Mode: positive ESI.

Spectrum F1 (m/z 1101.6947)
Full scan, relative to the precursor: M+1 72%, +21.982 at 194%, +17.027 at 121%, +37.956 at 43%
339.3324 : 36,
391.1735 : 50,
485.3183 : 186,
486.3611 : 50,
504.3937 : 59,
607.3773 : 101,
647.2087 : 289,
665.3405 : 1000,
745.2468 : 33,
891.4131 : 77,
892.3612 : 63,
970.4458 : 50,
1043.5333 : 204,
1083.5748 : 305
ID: Tentatively Aureobasidin A, CCC(C)C1NC(=O)C2CCCN2C(=O)C(Cc2ccccc2)N(C)C(=O)C(Cc2ccccc2)NC(=O)C(C(C)C)N(C)C(=O)C(C(C)CC)OC(=O)C(C(C)(C)O)N(C)C(=O)C(CC(C)C)NC(=O)C(C(C)C)N(C)C1=O or a related isomer (C60H92N8O11, [M+H]+). Confidence 0.56. tR 41.8 min. Energy setting: 35.
Fragment ions: 647.2087 C31H31N6O10+
Possible structures for C60H92N8O11 [M+H]+ (probability): 0.56 Aureobasidin A, CCC(C)C1NC(=O)C2CCCN2C(=O)C(Cc2ccccc2)N(C)C(=O)C(Cc2ccccc2)NC(=O)C(C(C)C)N(C)C(=O)C(C(C)CC)OC(=O)C(C(C)(C)O)N(C)C(=O)C(CC(C)C)NC(=O)C(C(C)C)N(C)C1=O | 0.44 something else

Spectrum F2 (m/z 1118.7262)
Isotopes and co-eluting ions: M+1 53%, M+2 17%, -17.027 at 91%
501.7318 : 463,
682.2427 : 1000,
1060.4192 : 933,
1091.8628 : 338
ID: Ion formula probably C60H96N9O11+. This ion alone may not settle the call. Much of the strong signal is not assigned to this ion. tR 41.8 min. Energy setting: 35.

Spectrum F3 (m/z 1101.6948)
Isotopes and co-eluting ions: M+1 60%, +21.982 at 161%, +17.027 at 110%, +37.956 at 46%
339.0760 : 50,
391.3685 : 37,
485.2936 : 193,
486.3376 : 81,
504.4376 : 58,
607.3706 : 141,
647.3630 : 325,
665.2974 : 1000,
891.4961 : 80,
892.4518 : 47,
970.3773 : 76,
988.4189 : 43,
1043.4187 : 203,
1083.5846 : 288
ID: Tentatively Aureobasidin A, CCC(C)C1NC(=O)C2CCCN2C(=O)C(Cc2ccccc2)N(C)C(=O)C(Cc2ccccc2)NC(=O)C(C(C)C)N(C)C(=O)C(C(C)CC)OC(=O)C(C(C)(C)O)N(C)C(=O)C(CC(C)C)NC(=O)C(C(C)C)N(C)C1=O or a related isomer (C60H92N8O11, [M+H]+). A better scan would help confirm this. Confidence 0.52. tR 41.8 min. Energy setting: 35.
Fragment ions: 891.4961 C46H67N8O10+
Possible structures for C60H92N8O11 [M+H]+ (probability): 0.52 Aureobasidin A, CCC(C)C1NC(=O)C2CCCN2C(=O)C(Cc2ccccc2)N(C)C(=O)C(Cc2ccccc2)NC(=O)C(C(C)C)N(C)C(=O)C(C(C)CC)OC(=O)C(C(C)(C)O)N(C)C(=O)C(CC(C)C)NC(=O)C(C(C)C)N(C)C1=O | 0.04 CCC(C)C1OC(=O)C(C(C)(C)O)N(C)C(=O)C(CC(C)C)NC(=O)C(C(C)C)N(C)C(=O)C(CC(C)C)NC(=O)C2CCCN2C(=O)C(Cc2ccccc2)N(C)C(=O)C(Cc2ccccc2)NC(=O)C(C(C)C)N(C)C1=O | 0.44 something else

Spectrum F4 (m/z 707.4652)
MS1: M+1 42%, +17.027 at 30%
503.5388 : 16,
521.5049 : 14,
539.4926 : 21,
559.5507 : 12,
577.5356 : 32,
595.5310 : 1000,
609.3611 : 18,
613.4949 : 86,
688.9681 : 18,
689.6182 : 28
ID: Ion formula probably C38H69NaO8P+. This ion alone may not settle the call. Much of the strong signal is not assigned to this ion. tR 41.9 min. Energy setting: 35.

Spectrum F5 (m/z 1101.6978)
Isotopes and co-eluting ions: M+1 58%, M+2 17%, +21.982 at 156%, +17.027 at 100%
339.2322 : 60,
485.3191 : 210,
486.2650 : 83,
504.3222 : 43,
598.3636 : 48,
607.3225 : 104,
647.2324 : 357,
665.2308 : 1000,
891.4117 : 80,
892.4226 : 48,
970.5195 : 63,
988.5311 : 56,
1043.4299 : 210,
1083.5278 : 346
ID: Tentatively Aureobasidin A, CCC(C)C1NC(=O)C2CCCN2C(=O)C(Cc2ccccc2)N(C)C(=O)C(Cc2ccccc2)NC(=O)C(C(C)C)N(C)C(=O)C(C(C)CC)OC(=O)C(C(C)(C)O)N(C)C(=O)C(CC(C)C)NC(=O)C(C(C)C)N(C)C1=O or a related isomer (C60H92N8O11, [M+H]+). Confidence 0.56. tR 41.9 min. Energy setting: 35.
Fragment ions: 647.2324 C33H35N4O10+ | 665.2308 C30H33N8O10+
Possible structures for C60H92N8O11 [M+H]+ (probability): 0.56 Aureobasidin A, CCC(C)C1NC(=O)C2CCCN2C(=O)C(Cc2ccccc2)N(C)C(=O)C(Cc2ccccc2)NC(=O)C(C(C)C)N(C)C(=O)C(C(C)CC)OC(=O)C(C(C)(C)O)N(C)C(=O)C(CC(C)C)NC(=O)C(C(C)C)N(C)C1=O | 0.44 something else

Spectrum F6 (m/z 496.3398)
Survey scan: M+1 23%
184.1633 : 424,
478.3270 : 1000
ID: Ion formula probably C24H51NO7P+. A better scan would help confirm this. Confidence 0.70. tR 41.9 min. Energy setting: 35.
Fragment ions: 478.3270 C24H49NO6P+ loss of H2O

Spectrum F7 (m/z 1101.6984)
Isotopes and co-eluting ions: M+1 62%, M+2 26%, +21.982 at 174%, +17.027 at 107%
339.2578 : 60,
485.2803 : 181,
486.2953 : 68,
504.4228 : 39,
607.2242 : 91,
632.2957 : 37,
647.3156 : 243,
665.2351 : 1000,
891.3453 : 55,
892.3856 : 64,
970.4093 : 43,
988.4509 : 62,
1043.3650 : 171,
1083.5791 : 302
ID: Tentatively Aureobasidin A, CCC(C)C1NC(=O)C2CCCN2C(=O)C(Cc2ccccc2)N(C)C(=O)C(Cc2ccccc2)NC(=O)C(C(C)C)N(C)C(=O)C(C(C)CC)OC(=O)C(C(C)(C)O)N(C)C(=O)C(CC(C)C)NC(=O)C(C(C)C)N(C)C1=O or a related isomer (C60H92N8O11, [M+H]+). Confidence 0.56. tR 42.0 min. Energy setting: 35.
Fragment ions: 339.2578 C14H35N4O5+ | 665.2351 C30H33N8O10+

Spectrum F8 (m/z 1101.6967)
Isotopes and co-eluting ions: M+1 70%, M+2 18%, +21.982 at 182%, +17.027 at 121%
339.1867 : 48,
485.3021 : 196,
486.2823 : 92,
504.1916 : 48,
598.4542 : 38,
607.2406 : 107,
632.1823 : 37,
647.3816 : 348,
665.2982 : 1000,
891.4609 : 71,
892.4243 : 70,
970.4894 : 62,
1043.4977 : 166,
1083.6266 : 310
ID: Tentatively Aureobasidin A, CCC(C)C1NC(=O)C2CCCN2C(=O)C(Cc2ccccc2)N(C)C(=O)C(Cc2ccccc2)NC(=O)C(C(C)C)N(C)C(=O)C(C(C)CC)OC(=O)C(C(C)(C)O)N(C)C(=O)C(CC(C)C)NC(=O)C(C(C)C)N(C)C1=O or a related isomer (C60H92N8O11, [M+H]+). Confidence 0.56. tR 42.1 min. Energy setting: 35.
Fragment ions: 891.4609 C45H63N8O11+

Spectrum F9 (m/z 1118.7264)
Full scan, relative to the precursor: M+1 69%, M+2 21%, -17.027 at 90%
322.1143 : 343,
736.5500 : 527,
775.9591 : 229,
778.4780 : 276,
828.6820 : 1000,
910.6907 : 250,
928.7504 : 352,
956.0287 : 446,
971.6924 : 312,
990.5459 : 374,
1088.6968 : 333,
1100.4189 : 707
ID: Ion formula probably C60H96N9O11+. This ion alone may not settle the call. tR 42.1 min. Energy setting: 35.

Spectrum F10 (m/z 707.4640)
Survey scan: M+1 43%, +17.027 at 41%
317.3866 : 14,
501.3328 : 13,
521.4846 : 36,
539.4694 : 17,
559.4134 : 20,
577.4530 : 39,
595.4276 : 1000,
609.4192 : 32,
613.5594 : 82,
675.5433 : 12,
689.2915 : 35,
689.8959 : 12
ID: A weak lead: PA 35:3, C38H69O8P, [M+Na]+. This ion alone may not settle the call. Confidence 0.51. tR 42.1 min. Energy setting: 35.

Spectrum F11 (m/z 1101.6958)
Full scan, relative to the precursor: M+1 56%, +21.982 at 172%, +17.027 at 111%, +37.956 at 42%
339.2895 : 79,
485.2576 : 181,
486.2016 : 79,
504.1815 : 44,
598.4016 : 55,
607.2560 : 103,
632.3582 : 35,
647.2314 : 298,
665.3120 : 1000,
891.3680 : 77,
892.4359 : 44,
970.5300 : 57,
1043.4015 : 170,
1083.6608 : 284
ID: Tentatively Aureobasidin A, CCC(C)C1NC(=O)C2CCCN2C(=O)C(Cc2ccccc2)N(C)C(=O)C(Cc2ccccc2)NC(=O)C(C(C)C)N(C)C(=O)C(C(C)CC)OC(=O)C(C(C)(C)O)N(C)C(=O)C(CC(C)C)NC(=O)C(C(C)C)N(C)C1=O or a related isomer (C60H92N8O11, [M+H]+). A better scan would help confirm this. Confidence 0.52. tR 42.1 min. Energy setting: 35.
Fragment ions: 647.2314 C33H35N4O10+
Possible structures for C60H92N8O11 [M+H]+ (probability): 0.52 Aureobasidin A, CCC(C)C1NC(=O)C2CCCN2C(=O)C(Cc2ccccc2)N(C)C(=O)C(Cc2ccccc2)NC(=O)C(C(C)C)N(C)C(=O)C(C(C)CC)OC(=O)C(C(C)(C)O)N(C)C(=O)C(CC(C)C)NC(=O)C(C(C)C)N(C)C1=O | 0.04 CCC(C)C1OC(=O)C(C(C)(C)O)N(C)C(=O)C(CC(C)C)NC(=O)C(C(C)C)N(C)C(=O)C(CC(C)C)NC(=O)C2CCCN2C(=O)C(Cc2ccccc2)N(C)C(=O)C(Cc2ccccc2)NC(=O)C(C(C)C)N(C)C1=O | 0.44 something else

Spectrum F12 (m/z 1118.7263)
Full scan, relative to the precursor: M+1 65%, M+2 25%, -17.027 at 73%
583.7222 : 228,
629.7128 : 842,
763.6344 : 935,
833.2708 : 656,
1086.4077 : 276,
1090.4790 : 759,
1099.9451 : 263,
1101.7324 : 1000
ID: Ion formula probably C60H96N9O11+. This ion alone may not settle the call. Much of the strong signal is not assigned to this ion. tR 42.1 min. Energy setting: 35.

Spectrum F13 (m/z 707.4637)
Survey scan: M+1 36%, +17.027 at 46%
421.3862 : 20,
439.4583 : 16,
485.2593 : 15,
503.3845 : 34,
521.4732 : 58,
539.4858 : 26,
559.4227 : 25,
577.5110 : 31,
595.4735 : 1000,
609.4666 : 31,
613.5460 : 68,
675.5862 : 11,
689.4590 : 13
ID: Ion formula probably C38H69NaO8P+. This ion alone may not settle the call. tR 42.1 min. Energy setting: 35.

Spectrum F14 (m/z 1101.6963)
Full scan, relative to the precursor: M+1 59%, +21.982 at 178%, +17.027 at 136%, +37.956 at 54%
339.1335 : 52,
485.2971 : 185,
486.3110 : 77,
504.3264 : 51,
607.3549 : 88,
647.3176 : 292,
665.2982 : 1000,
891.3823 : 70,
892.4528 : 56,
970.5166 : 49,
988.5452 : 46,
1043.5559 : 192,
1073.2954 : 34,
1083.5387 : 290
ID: Tentatively Aureobasidin A, CCC(C)C1NC(=O)C2CCCN2C(=O)C(Cc2ccccc2)N(C)C(=O)C(Cc2ccccc2)NC(=O)C(C(C)C)N(C)C(=O)C(C(C)CC)OC(=O)C(C(C)(C)O)N(C)C(=O)C(CC(C)C)NC(=O)C(C(C)C)N(C)C1=O or a related isomer (C60H92N8O11, [M+H]+). A better scan would help confirm this. Confidence 0.52. tR 42.1 min. Energy setting: 35.
Possible structures for C60H92N8O11 [M+H]+ (probability): 0.52 Aureobasidin A, CCC(C)C1NC(=O)C2CCCN2C(=O)C(Cc2ccccc2)N(C)C(=O)C(Cc2ccccc2)NC(=O)C(C(C)C)N(C)C(=O)C(C(C)CC)OC(=O)C(C(C)(C)O)N(C)C(=O)C(CC(C)C)NC(=O)C(C(C)C)N(C)C1=O | 0.04 CCC(C)C1OC(=O)C(C(C)(C)O)N(C)C(=O)C(CC(C)C)NC(=O)C(C(C)C)N(C)C(=O)C(CC(C)C)NC(=O)C2CCCN2C(=O)C(Cc2ccccc2)N(C)C(=O)C(Cc2ccccc2)NC(=O)C(C(C)C)N(C)C1=O | 0.44 something else

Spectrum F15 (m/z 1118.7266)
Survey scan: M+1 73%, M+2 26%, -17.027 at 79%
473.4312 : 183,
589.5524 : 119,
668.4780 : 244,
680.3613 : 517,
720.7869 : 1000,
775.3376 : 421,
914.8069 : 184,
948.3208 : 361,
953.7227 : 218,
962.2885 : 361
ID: Ion formula probably C60H96N9O11+. This ion alone may not settle the call. Much of the strong signal is not assigned to this ion. tR 42.1 min. Energy setting: 35.

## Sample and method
Source given for the study: Brassica oleracea var. capitata
MS platform: LTQ-FT (Thermo Fisher Scientific)
Run details: tissue: leaf; organism: Brassica oleracea var. capitata; cultivar: Satsuki Jouou
Data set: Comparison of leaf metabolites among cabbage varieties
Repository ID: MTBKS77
